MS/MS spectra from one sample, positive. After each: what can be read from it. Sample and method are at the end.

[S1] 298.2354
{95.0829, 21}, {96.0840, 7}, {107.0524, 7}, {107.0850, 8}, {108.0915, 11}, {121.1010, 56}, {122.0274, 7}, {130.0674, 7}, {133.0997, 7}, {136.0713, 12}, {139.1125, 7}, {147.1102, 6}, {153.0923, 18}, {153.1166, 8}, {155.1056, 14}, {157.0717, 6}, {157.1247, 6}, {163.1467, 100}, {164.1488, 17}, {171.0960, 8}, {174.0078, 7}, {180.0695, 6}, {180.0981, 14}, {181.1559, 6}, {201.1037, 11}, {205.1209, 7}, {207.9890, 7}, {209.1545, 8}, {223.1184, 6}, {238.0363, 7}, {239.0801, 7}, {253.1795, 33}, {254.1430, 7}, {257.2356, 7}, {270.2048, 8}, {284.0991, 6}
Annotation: Low-mass fragments fit 163.1467 C12H19+, 107.0850 C8H11+. Ranked ion formulas (unconfirmed): C17H32NO3+, score 0.22. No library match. tR 263 s.

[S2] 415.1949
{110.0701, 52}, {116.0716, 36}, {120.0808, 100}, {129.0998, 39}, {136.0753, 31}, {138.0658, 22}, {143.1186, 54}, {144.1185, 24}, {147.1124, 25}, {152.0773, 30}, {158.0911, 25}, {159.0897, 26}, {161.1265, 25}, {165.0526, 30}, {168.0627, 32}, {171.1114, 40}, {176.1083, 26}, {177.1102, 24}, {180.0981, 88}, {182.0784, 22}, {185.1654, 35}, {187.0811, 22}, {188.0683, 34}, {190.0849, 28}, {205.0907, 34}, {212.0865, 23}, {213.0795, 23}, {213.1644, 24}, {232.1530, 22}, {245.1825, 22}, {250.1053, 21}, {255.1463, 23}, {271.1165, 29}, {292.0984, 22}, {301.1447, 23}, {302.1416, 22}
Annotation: Low-mass fragments fit 158.0911 C6H12N3O2+, 136.0753 C8H10NO+, 120.0808 C8H10N+, 110.0701 C5H8N3+. Formula: undetermined. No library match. tR 258 s.

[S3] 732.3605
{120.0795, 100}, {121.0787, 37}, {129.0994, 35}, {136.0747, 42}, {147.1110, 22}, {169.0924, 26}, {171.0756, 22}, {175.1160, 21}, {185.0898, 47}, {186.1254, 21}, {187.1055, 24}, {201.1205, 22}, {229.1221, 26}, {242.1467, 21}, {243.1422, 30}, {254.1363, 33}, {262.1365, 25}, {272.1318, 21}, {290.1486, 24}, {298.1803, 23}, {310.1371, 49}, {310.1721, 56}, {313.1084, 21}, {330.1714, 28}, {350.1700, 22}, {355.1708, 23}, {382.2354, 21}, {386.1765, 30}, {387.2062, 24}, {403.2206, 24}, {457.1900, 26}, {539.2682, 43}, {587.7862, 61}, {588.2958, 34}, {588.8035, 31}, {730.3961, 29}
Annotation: Low-mass fragments fit 147.1110 C6H15N2O2+, 120.0795 C8H10N+. Formula: undetermined. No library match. tR 263 s.

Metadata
Organisms in the study include: Homo sapiens, Rattus norvegicus
MS platform: maXis
Preparation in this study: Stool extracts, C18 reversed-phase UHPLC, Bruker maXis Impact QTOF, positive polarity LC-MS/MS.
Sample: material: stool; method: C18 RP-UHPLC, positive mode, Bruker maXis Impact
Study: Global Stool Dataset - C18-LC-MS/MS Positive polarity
